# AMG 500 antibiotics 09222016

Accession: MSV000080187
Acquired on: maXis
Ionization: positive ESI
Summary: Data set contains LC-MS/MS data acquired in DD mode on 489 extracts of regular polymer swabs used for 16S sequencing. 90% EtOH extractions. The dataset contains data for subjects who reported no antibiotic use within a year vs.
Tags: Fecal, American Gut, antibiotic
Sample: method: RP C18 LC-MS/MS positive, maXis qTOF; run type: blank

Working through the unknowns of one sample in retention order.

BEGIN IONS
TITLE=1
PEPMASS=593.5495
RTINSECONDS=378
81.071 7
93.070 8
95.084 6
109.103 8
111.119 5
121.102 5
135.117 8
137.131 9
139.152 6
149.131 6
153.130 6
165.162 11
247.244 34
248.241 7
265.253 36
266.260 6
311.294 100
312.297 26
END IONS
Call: No formula scored well. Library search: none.

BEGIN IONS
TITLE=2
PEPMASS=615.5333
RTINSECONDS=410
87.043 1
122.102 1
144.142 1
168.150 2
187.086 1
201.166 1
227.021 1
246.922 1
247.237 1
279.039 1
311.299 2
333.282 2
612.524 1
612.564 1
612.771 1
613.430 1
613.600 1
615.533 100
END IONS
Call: The ion is C38H72NaO4+. This ion alone may not settle the call.

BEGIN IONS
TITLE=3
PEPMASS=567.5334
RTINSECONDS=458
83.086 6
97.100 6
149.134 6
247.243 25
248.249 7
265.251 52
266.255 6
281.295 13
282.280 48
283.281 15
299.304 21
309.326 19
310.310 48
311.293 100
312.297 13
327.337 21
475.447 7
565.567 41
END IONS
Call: The ion is C36H71O4+. Much of the strong signal is not assigned to this ion.
